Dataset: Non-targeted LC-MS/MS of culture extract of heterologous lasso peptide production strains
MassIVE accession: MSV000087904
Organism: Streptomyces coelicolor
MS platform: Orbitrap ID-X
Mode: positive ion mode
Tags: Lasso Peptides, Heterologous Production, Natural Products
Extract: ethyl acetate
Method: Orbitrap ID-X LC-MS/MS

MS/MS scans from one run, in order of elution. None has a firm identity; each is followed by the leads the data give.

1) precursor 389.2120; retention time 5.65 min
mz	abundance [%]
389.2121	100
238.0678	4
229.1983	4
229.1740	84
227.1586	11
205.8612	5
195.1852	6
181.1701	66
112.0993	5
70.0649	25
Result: Neutral losses: C6H10O5 to 227.1586. Small ions: 70.0649 C4H8N+. Possible markers: 70.0649 (proline immonium).

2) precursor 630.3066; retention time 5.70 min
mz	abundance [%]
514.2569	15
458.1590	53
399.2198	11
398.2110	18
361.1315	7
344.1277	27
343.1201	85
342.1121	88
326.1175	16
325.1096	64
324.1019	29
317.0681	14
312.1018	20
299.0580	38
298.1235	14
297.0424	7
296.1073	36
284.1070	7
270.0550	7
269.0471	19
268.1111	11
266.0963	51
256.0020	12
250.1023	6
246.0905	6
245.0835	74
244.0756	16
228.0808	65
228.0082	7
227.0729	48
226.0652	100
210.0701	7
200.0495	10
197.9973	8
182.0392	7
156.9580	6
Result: Tentative formulas, best first: C37H44NO8+ 0.33.

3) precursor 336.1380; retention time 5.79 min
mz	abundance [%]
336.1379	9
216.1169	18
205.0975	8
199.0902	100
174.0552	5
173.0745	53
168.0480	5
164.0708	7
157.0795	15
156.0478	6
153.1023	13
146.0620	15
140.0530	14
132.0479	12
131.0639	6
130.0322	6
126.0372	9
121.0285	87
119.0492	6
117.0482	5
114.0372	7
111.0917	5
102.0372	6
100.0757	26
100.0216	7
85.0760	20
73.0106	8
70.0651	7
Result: Tentatively Spoxazomicin A, CC(=O)NCC1CSC(C2COC(c3ccccc3O)=N2)N1C or a related isomer (C16H21N3O3S, [M+H]+).
Peaks:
336.1379 = C16H22N3O3S+ precursor
216.1169 = C9H18N3OS+
205.0975 = C11H13N2O2+
199.0902 = C9H15N2OS+
174.0552 = C10H8NO2+
173.0745 = C7H13N2OS+
168.0480 = C8H10NOS+
164.0708 = C9H10NO2+
157.0795 = C7H13N2S+
156.0478 = C7H10NOS+
153.1023 = C8H13N2O+
140.0530 = C7H10NS+
132.0479 = C5H10NOS+
131.0639 = C5H11N2S+
130.0322 = C5H8NOS+
126.0372 = C6H8NS+
121.0285 = C7H5O2+
119.0492 = C8H7O+
117.0482 = C4H9N2S+
114.0372 = C5H8NS+
111.0917 = C6H11N2+
102.0372 = C4H8NS+
100.0757 = C5H10NO+
100.0216 = C4H6NS+
85.0760 = C4H9N2+
73.0106 = C3H5S+
70.0651 = C4H8N+
Possible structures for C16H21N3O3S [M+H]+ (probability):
Spoxazomicin A, CC(=O)NCC1CSC(C2COC(c3ccccc3O)=N2)N1C 0.42
other 0.58

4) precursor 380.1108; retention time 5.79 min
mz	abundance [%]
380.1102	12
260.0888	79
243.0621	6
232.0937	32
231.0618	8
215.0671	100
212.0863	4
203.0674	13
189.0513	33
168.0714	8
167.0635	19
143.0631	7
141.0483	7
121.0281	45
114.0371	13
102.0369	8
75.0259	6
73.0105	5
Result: Tentative formulas, best first: C17H22N3O3S2+ 0.61. The first would be C17H21N3O3S2 as [M+H]+. Under C17H22N3O3S2+: fragment formulas: 260.0888 C10H18N3OS2+, 243.0621 C10H15N2OS2+, 232.0937 C9H18N3S2+, 231.0618 C9H15N2OS2+, 215.0671 C9H15N2S2+, 203.0674 C8H15N2S2+, 189.0513 C7H13N2S2+, 167.0635 C8H11N2S+, 143.0631 C6H11N2S+, 141.0483 C6H9N2S+, 121.0281 C7H5O2+, 114.0371 C5H8NS+, 102.0369 C4H8NS+, 75.0259 C3H7S+, 73.0105 C3H5S+.

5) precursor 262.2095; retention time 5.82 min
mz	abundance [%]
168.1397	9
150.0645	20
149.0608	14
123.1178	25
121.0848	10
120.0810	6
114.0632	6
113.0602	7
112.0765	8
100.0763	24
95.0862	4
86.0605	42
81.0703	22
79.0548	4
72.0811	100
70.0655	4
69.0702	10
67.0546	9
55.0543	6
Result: Small ions: 55.0543 C4H7+.

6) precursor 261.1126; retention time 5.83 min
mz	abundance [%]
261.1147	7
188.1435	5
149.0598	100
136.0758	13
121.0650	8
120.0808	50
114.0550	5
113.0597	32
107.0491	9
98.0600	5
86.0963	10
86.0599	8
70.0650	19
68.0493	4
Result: Small ions: 136.0758 C8H10NO+, 121.0650 C8H9O+, 120.0808 C8H10N+, 113.0597 C6H9O2+, 107.0491 C7H7O+, 98.0600 C5H8NO+, 86.0963 C5H12N+, 86.0599 C4H8NO+, 70.0650 C4H8N+. Possible markers: 120.0808 (phenylalanine immonium), 70.0650 (proline immonium).

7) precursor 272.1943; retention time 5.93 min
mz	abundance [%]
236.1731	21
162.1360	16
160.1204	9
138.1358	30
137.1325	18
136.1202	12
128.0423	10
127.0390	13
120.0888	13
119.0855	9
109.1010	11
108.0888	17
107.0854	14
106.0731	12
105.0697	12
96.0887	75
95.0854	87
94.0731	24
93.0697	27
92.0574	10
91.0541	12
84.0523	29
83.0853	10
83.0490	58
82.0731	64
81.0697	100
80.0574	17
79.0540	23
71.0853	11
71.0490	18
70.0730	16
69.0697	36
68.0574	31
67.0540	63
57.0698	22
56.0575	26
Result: Neutral losses: 2 H2O to 236.1731. Small ions: 71.0853 C5H11+, 71.0490 C4H7O+, 69.0697 C5H9+, 67.0540 C5H7+, 57.0698 C4H9+.

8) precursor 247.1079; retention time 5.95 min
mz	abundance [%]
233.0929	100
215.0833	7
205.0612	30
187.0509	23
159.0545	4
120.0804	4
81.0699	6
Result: Composition C13H15N2O3+; not identified further.
